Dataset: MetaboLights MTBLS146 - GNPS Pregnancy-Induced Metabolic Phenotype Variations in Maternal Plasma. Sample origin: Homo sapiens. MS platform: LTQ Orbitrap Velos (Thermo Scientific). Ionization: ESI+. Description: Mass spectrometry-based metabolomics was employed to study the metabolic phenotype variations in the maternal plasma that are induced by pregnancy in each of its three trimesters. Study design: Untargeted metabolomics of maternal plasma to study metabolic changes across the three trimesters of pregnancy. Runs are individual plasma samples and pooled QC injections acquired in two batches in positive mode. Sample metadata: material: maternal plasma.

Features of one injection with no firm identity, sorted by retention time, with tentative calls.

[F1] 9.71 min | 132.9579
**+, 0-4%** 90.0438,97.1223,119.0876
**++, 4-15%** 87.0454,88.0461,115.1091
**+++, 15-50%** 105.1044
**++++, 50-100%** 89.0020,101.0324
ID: Reads as inorganic or metal-containing ion. A better scan would help confirm this.

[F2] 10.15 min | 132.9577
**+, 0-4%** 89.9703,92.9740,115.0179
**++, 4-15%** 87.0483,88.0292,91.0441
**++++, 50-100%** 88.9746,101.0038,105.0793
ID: Reads as inorganic or metal-containing ion. A better scan would help confirm this.

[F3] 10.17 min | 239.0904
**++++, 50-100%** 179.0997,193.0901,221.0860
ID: Tentative composition C12H15O5+. A better scan would help confirm this. Much of the strong signal is not assigned to this ion.

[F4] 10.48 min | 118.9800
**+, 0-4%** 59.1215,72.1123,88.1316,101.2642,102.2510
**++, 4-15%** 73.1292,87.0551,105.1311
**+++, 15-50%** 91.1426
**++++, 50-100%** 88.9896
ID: Reads as inorganic or metal-containing ion. A better scan would help confirm this.

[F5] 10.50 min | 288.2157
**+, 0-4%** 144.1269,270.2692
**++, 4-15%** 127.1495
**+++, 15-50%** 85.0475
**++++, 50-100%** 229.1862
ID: Tentative composition C15H30NO4+. A better scan would help confirm this. Much of the strong signal is not assigned to this ion.

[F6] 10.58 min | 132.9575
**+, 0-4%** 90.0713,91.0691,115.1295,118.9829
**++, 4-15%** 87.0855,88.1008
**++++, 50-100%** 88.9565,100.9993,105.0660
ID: Reads as inorganic or metal-containing ion. A better scan would help confirm this.

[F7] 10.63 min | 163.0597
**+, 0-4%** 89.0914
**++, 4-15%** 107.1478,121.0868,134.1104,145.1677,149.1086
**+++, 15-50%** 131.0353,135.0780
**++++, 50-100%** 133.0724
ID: Tentative composition C6H11O5+. A better scan would help confirm this. Much of the strong signal is not assigned to this ion.

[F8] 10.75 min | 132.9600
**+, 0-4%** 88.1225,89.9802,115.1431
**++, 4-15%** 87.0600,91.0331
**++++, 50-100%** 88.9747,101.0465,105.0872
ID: Reads as inorganic or metal-containing ion. A better scan would help confirm this.

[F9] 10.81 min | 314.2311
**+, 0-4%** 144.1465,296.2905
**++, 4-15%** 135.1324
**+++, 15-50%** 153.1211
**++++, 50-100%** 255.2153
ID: Tentative composition C17H32NO4+. A better scan would help confirm this. Much of the strong signal is not assigned to this ion.

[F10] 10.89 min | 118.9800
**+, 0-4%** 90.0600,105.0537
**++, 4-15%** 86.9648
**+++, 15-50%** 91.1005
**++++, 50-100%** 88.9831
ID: Reads as inorganic or metal-containing ion.

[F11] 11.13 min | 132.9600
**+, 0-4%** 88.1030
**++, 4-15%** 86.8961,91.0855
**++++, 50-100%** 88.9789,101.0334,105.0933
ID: Reads as inorganic or metal-containing ion. A better scan would help confirm this.

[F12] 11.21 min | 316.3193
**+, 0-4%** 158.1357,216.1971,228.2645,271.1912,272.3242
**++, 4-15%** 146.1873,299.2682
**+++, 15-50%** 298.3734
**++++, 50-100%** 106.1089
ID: Tentative composition C19H42NO2+. A better scan would help confirm this. Much of the strong signal is not assigned to this ion.

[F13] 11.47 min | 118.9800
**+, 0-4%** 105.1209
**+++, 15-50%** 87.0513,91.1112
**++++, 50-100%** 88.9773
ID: Reads as inorganic or metal-containing ion. A better scan would help confirm this.

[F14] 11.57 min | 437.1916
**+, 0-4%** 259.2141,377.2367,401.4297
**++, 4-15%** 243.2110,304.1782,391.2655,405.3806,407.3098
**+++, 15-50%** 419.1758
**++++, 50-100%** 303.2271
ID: Tentative composition C24H30NaO6+. Another ion of the same compound would help confirm this. Much of the strong signal is not assigned to this ion.

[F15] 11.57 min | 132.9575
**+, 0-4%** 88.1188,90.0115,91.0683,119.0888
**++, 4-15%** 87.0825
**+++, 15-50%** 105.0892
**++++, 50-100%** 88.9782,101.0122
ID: Reads as inorganic or metal-containing ion. A better scan would help confirm this.
